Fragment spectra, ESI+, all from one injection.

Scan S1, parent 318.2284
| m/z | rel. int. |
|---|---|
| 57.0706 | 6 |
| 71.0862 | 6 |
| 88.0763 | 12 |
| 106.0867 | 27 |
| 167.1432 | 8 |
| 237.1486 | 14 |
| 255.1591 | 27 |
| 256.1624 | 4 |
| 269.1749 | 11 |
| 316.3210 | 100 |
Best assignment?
Ion formula probably C16H32NO5+. Eluted at 9.7 min.

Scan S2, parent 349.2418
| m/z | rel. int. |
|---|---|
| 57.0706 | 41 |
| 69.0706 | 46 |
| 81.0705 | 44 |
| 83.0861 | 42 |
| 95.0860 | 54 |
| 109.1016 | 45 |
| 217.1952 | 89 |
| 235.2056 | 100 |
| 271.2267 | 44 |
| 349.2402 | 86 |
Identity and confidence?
Tentative formulas, best first: C18H37O4S+ (score 0.87, explains 100%). The first would be C18H36O4S as [M+H]+. If C18H37O4S+: peaks explained: 271.2267 C16H31O3+, 235.2056 C16H27O+, 217.1952 C16H25+, 109.1016 C8H13+, 95.0860 C7H11+, 83.0861 C6H11+, 81.0705 C6H9+, 69.0706 C5H9+, 57.0706 C4H9+. Eluted at 9.7 min.

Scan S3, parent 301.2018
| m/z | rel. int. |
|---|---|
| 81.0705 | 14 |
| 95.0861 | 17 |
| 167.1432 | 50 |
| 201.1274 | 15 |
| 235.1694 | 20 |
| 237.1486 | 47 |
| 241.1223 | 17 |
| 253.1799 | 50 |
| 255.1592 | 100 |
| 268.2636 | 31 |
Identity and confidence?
C16H29O5+; most likely C16H28O5 as [M+H]+. No structure assigned. Eluted at 9.7 min.
Fragment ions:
- 255.1592 C14H23O4+ (C2H6O lost)
- 253.1799 C15H25O3+ (CH4O2 lost)
- 237.1486 C14H21O3+ (C2H8O2 lost)
- 235.1694 C15H23O2+ (CH6O3 lost)
- 201.1274 C14H17O+
- 167.1432 C11H19O+
- 95.0861 C7H11+
- 81.0705 C6H9+

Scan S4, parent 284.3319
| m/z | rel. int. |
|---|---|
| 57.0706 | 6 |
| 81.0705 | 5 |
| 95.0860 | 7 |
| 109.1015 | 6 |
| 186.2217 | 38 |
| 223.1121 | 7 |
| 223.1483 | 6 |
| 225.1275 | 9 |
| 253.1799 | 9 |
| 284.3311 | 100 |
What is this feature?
The ion is C19H42N+. Eluted at 9.7 min.

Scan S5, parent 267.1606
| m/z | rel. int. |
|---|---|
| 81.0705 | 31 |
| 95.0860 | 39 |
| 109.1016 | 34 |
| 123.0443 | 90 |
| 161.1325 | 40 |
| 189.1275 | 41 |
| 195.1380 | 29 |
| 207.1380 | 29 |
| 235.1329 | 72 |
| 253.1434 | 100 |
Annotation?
C15H23O4+; most likely C15H22O4 as [M+H]+. No structure assigned. Eluted at 9.7 min.
Fragment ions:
- 253.1434 C14H21O4+ (CH2 lost)
- 235.1329 C14H19O3+ (CH4O lost)
- 207.1380 C13H19O2+ (C2H4O2 lost)
- 195.1380 C12H19O2+ (C3H4O2 lost)
- 189.1275 C13H17O+ (C2H6O3 lost)
- 161.1325 C12H17+
- 123.0443 C7H7O2+
- 109.1016 C8H13+
- 95.0860 C7H11+
- 81.0705 C6H9+

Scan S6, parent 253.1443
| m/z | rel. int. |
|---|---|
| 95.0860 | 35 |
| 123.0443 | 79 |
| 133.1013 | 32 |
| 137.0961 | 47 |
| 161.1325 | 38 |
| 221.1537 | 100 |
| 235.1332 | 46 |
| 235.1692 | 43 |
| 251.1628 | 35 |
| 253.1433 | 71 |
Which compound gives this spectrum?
The ion is C14H21O4+. Eluted at 9.7 min.
Fragment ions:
- 253.1433 precursor
- 235.1332 C14H19O3+ (H2O lost)
- 161.1325 C12H17+ (C2H4O4 lost)
- 137.0961 C9H13O+
- 133.1013 C10H13+
- 123.0443 C7H7O2+
- 95.0860 C7H11+

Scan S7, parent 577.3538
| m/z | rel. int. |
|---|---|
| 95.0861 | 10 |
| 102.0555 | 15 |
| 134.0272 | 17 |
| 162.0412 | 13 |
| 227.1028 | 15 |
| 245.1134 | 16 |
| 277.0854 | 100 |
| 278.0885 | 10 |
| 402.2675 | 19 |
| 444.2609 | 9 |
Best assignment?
By mass alone: 102.0555 C4H8NO2+, 95.0861 C7H11+. Eluted at 9.7 min.

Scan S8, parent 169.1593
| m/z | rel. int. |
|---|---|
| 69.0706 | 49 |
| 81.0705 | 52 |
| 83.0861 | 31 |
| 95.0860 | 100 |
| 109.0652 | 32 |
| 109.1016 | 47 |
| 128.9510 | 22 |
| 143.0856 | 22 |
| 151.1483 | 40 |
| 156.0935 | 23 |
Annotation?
C11H21O+; most likely C11H20O as [M+H]+. No structure assigned. Eluted at 9.7 min.
Ranked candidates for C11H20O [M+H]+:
- 4,8-Dimethylnona-3,7-dien-2-ol, CC(C)=CCCC(C)=CC(C)O, p=0.09
- 5,7-dimethylnon-5-en-2-one, CCC(C)C=C(C)CCC(C)=O, p=0.07
- 6,8-dimethylnon-5-en-2-one, CC(=O)CCC=C(C)CC(C)C, p=0.06
- 5-methyldec-5-en-2-one, CCCCC=C(C)CCC(C)=O, p=0.06
- something else, p=0.72
Fragment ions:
- 151.1483 C11H19+ (H2O lost)
- 109.1016 C8H13+ (C3H8O lost)
- 95.0860 C7H11+ (C4H10O lost)
- 83.0861 C6H11+ (C5H10O lost)
- 81.0705 C6H9+ (C5H12O lost)
- 69.0706 C5H9+

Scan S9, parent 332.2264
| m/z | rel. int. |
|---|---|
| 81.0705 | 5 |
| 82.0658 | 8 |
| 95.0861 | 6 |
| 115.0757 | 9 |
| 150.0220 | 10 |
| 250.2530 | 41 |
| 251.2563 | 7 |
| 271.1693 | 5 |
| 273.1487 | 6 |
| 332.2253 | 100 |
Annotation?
Ion formula probably C17H34NO3S+. Eluted at 9.7 min.
Fragment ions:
- 332.2253 precursor
- 250.2530 C17H32N+ (H2O3S lost)
- 150.0220 C4H8NO3S+
- 115.0757 C6H11O2+
- 95.0861 C7H11+
- 82.0658 C5H8N+
- 81.0705 C6H9+

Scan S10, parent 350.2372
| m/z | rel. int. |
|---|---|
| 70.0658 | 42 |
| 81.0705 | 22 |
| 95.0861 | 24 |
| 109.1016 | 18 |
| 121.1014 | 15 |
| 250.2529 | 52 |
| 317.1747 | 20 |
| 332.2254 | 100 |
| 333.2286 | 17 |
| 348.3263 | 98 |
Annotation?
Ion formula probably C17H36NO4S+. Eluted at 9.7 min.
Fragment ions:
- 332.2254 C17H34NO3S+ (H2O lost)
- 250.2529 C17H32N+ (H4O4S lost)
- 121.1014 C9H13+
- 109.1016 C8H13+
- 95.0861 C7H11+
- 81.0705 C6H9+
- 70.0658 C4H8N+

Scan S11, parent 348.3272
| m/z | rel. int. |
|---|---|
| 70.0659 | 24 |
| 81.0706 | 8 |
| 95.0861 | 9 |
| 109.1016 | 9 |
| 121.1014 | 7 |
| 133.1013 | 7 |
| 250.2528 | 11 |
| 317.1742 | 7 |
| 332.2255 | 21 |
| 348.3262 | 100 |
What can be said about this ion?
Ion formula probably C23H42NO+. Eluted at 9.7 min.
Fragment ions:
- 348.3262 precursor
- 250.2528 C17H32N+ (C6H10O lost)
- 133.1013 C10H13+
- 121.1014 C9H13+
- 109.1016 C8H13+
- 95.0861 C7H11+
- 81.0706 C6H9+
- 70.0659 C4H8N+

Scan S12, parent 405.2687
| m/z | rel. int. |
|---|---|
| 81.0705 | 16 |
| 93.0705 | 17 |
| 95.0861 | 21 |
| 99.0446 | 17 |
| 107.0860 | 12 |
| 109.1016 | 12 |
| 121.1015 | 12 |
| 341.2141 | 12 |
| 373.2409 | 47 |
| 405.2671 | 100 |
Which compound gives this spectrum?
Precursor loses CH4O to 373.2409. By mass alone: 121.1015 C9H13+, 109.1016 C8H13+, 107.0860 C8H11+, 99.0446 C5H7O2+, 95.0861 C7H11+, 93.0705 C7H9+, 81.0705 C6H9+. Tentative formulas, best first: C21H41O5S+ (score 0.18, explains 87%). Eluted at 9.7 min.

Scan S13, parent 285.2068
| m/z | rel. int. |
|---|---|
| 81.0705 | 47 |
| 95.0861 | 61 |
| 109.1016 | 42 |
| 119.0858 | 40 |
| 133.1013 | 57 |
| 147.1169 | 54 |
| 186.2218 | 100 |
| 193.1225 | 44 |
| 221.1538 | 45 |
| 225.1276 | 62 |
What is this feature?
C16H29O4+; most likely C16H28O4 as [M+H]+. No structure assigned. Eluted at 9.8 min.
Fragment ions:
- 221.1538 C14H21O2+ (C2H8O2 lost)
- 147.1169 C11H15+
- 133.1013 C10H13+
- 119.0858 C9H11+
- 109.1016 C8H13+
- 95.0861 C7H11+
- 81.0705 C6H9+

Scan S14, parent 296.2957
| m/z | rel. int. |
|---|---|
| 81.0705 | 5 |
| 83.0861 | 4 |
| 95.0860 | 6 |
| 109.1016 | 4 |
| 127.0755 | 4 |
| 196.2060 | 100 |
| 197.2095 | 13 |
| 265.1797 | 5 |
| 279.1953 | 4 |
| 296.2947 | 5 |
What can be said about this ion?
C19H38NO+; most likely C19H37NO as [M+H]+. No structure assigned. Eluted at 9.8 min.
Fragment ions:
- 296.2947 precursor
- 196.2060 C13H26N+
- 95.0860 C7H11+
- 81.0705 C6H9+

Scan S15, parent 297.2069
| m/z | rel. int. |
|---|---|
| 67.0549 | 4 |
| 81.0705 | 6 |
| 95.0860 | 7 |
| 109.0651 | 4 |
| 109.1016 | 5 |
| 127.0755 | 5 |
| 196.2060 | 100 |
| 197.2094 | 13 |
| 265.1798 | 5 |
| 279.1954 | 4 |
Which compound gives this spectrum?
By mass alone: 95.0860 C7H11+, 81.0705 C6H9+. Eluted at 9.8 min.

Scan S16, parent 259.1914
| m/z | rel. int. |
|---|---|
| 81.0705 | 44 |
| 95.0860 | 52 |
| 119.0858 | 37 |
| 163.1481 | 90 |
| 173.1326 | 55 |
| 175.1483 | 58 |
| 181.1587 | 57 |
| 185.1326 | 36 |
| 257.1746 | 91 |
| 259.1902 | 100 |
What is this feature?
C14H27O4+; most likely C14H26O4 as [M+H]+. No structure assigned. Eluted at 9.8 min.
Fragment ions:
- 259.1902 precursor
- 181.1587 C12H21O+ (C2H6O3 lost)
- 175.1483 C13H19+ (CH8O4 lost)
- 173.1326 C13H17+ (CH10O4 lost)
- 163.1481 C12H19+ (C2H8O4 lost)
- 119.0858 C9H11+
- 95.0860 C7H11+
- 81.0705 C6H9+

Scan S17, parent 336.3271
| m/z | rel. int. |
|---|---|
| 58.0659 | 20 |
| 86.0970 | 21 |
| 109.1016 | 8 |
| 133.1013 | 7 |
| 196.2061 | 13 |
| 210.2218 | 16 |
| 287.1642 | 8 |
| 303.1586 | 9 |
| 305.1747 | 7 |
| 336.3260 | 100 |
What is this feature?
Ion formula probably C22H42NO+. Eluted at 9.8 min.
Fragment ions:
- 336.3260 precursor
- 210.2218 C14H28N+
- 196.2061 C13H26N+
- 133.1013 C10H13+
- 109.1016 C8H13+
- 86.0970 C5H12N+
- 58.0659 C3H8N+

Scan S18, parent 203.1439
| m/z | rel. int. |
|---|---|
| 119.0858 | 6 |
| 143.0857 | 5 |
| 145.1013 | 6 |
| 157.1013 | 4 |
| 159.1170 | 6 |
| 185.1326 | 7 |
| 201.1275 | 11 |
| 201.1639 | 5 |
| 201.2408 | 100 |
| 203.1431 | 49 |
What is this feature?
The ion is C14H19O+. Some main peaks are unassigned, so the spectrum may be mixed. Eluted at 9.8 min.

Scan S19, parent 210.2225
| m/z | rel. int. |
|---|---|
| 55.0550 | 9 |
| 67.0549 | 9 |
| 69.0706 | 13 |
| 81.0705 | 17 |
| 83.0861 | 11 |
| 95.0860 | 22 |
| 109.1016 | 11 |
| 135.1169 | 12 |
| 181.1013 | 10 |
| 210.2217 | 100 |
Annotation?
The ion is C14H28N+. Eluted at 9.8 min.

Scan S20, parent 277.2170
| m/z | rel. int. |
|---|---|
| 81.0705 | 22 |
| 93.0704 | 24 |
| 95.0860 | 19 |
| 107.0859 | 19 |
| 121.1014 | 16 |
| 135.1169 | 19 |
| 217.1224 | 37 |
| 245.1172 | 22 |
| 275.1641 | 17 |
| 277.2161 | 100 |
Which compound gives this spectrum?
The ion is C18H29O2+. Possibly formed in the source. Eluted at 9.8 min.
Fragment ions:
- 277.2161 precursor
- 135.1169 C10H15+
- 121.1014 C9H13+
- 107.0859 C8H11+
- 95.0860 C7H11+
- 93.0704 C7H9+
- 81.0705 C6H9+

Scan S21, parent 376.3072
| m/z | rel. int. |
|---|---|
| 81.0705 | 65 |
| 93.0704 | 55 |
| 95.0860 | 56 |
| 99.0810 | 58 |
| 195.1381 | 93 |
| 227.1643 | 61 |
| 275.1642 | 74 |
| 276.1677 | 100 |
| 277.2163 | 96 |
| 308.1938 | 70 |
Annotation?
C20H42NO5+; most likely C20H38O5 as [M+NH4]+. No structure assigned. Eluted at 9.8 min.
Fragment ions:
- 277.2163 C18H29O2+ (C2H13NO3 lost)
- 195.1381 C12H19O2+
- 99.0810 C6H11O+
- 95.0860 C7H11+
- 93.0704 C7H9+
- 81.0705 C6H9+

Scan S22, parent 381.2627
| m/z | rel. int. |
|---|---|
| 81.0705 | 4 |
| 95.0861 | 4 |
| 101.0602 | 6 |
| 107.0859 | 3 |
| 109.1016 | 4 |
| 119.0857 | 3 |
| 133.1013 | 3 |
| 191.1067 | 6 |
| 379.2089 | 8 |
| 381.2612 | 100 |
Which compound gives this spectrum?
C20H38NaO5+; most likely C20H38O5 as [M+Na]+. No structure assigned. Another ion of the same compound would help confirm this. Eluted at 9.8 min.
Fragment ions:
- 381.2612 precursor
- 191.1067 C12H15O2+
- 133.1013 C10H13+
- 119.0857 C9H11+
- 109.1016 C8H13+
- 107.0859 C8H11+
- 101.0602 C5H9O2+
- 95.0861 C7H11+
- 81.0705 C6H9+

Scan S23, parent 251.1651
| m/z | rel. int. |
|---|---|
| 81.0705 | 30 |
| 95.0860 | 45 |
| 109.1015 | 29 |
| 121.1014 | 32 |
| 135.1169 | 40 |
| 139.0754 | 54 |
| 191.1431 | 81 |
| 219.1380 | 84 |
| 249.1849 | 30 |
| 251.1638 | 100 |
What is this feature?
The ion is C15H23O3+. A better scan would help confirm this. Eluted at 9.8 min.
Fragment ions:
- 251.1638 precursor
- 219.1380 C14H19O2+ (CH4O lost)
- 191.1431 C13H19O+ (C2H4O2 lost)
- 139.0754 C8H11O2+
- 135.1169 C10H15+
- 121.1014 C9H13+
- 109.1015 C8H13+
- 95.0860 C7H11+
- 81.0705 C6H9+

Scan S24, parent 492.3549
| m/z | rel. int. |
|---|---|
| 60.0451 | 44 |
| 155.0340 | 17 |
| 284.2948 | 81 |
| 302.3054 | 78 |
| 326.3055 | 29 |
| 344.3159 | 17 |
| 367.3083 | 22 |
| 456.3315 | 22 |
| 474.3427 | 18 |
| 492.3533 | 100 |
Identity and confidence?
C25H50NO8+; most likely C25H49NO8 as [M+H]+. No structure assigned. Eluted at 9.9 min.
Fragment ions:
- 492.3533 precursor
- 474.3427 C25H48NO7+ (H2O lost)
- 456.3315 C25H46NO6+ (2 H2O lost)
- 344.3159 C20H42NO3+
- 326.3055 C20H40NO2+
- 302.3054 C18H40NO2+
- 284.2948 C18H38NO+
- 155.0340 C7H7O4+
- 60.0451 C2H6NO+

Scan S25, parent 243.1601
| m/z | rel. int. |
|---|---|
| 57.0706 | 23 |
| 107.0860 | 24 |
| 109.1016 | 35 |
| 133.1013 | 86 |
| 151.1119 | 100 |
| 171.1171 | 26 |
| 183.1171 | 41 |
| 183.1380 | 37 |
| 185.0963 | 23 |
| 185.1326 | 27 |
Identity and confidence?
Ion formula probably C13H23O4+. Eluted at 9.9 min.
Fragment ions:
- 183.1380 C11H19O2+ (C2H4O2 lost)
- 171.1171 C13H15+ (H8O4 lost)
- 151.1119 C10H15O+ (C3H8O3 lost)
- 133.1013 C10H13+
- 109.1016 C8H13+
- 107.0860 C8H11+
- 57.0706 C4H9+

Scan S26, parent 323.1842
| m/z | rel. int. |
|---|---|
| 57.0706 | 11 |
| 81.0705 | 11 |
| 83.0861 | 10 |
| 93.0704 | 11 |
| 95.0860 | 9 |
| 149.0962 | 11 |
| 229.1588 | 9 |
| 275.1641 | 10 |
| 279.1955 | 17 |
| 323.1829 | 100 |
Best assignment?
C16H28NaO5+; most likely C16H28O5 as [M+Na]+. No structure assigned. Another ion of the same compound would help confirm this. Eluted at 9.9 min.
Fragment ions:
- 323.1829 precursor
- 275.1641 C15H24NaO3+ (CH4O2 lost)
- 229.1588 C16H21O+ (H7NaO4 lost)
- 149.0962 C10H13O+
- 95.0860 C7H11+
- 93.0704 C7H9+
- 83.0861 C6H11+
- 81.0705 C6H9+
- 57.0706 C4H9+

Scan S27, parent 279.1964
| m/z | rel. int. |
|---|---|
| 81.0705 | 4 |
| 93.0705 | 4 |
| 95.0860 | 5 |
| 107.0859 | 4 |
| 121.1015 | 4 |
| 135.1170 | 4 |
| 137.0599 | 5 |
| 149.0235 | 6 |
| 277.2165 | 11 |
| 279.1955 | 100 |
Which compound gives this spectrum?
C17H27O3+; most likely C17H26O3 as [M+H]+. No structure assigned. Eluted at 9.9 min.
Fragment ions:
- 279.1955 precursor
- 137.0599 C8H9O2+
- 135.1170 C10H15+
- 121.1015 C9H13+
- 107.0859 C8H11+
- 95.0860 C7H11+
- 93.0705 C7H9+
- 81.0705 C6H9+

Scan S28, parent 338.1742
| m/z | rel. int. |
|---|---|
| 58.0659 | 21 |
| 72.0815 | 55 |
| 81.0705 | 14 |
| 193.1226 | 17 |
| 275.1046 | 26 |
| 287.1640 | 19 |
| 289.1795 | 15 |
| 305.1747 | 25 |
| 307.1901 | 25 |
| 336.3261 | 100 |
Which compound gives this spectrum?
By mass alone: 81.0705 C6H9+, 72.0815 C4H10N+, 58.0659 C3H8N+. Eluted at 9.9 min.

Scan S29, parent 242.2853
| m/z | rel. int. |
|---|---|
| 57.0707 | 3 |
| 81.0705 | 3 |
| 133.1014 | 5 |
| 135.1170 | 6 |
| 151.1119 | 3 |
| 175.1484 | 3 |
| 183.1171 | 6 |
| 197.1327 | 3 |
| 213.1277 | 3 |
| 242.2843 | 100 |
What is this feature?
Ion formula probably C16H36N+. Eluted at 9.9 min.

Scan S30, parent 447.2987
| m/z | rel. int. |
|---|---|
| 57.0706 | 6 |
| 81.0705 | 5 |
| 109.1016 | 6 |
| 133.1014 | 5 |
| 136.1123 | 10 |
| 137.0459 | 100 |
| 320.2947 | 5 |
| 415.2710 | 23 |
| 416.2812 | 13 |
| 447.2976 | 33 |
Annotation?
Precursor loses CH4O to 415.2710. By mass alone: 136.1123 C9H14N+, 133.1014 C10H13+, 109.1016 C8H13+, 81.0705 C6H9+, 57.0706 C4H9+. Tentative formulas, best first: C24H39N4O4+ (score 0.20, explains 93%). Eluted at 9.9 min.

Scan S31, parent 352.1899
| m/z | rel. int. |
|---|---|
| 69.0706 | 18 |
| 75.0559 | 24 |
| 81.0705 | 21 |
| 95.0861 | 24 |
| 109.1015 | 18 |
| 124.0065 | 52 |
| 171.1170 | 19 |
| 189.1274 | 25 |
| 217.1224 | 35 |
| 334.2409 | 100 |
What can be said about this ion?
Ion formula probably C20H27NNaO3+. Eluted at 9.9 min.
Fragment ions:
- 217.1224 C14H17O2+
- 189.1274 C13H17O+
- 171.1170 C13H15+
- 109.1015 C8H13+
- 95.0861 C7H11+
- 81.0705 C6H9+
- 69.0706 C5H9+

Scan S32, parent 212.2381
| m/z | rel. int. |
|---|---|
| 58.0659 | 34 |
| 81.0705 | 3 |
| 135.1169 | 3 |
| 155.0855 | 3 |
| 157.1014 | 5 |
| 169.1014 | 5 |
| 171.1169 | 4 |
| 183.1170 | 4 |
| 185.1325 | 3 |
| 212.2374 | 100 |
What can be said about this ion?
Ion formula probably C14H30N+. Eluted at 9.9 min.
Fragment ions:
- 212.2374 precursor
- 81.0705 C6H9+
- 58.0659 C3H8N+

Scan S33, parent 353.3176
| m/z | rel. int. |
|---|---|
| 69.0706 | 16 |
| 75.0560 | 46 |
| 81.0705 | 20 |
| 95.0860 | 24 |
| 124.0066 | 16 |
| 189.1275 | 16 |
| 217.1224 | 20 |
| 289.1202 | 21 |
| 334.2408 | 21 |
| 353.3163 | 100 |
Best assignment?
Ion formula probably C21H41N2O2+. Eluted at 9.9 min.
Fragment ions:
- 353.3163 precursor
- 189.1275 C13H17O+
- 95.0860 C7H11+
- 81.0705 C6H9+
- 75.0560 C2H7N2O+
- 69.0706 C5H9+

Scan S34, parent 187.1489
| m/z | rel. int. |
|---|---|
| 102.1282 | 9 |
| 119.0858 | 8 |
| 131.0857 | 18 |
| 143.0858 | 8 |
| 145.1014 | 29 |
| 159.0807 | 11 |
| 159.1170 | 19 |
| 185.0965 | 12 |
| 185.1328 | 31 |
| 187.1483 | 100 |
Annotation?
The ion is C14H19+. A better scan would help confirm this. Eluted at 9.9 min.
Fragment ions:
- 187.1483 precursor
- 159.1170 C12H15+ (C2H4 lost)
- 145.1014 C11H13+ (C3H6 lost)
- 143.0858 C11H11+ (C3H8 lost)
- 131.0857 C10H11+ (C4H8 lost)
- 119.0858 C9H11+ (C5H8 lost)

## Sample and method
Listed for the study as a whole: Synechococcus, environmental samples
Acquired on: Q Exactive HF-X
Preparation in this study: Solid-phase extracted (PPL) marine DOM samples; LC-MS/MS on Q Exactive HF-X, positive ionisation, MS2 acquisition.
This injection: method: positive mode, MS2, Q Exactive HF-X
Data set: DOM Interlab-LCMS 2021 - lab 18
Keywords: DOM, Interlab LCMS
Accession: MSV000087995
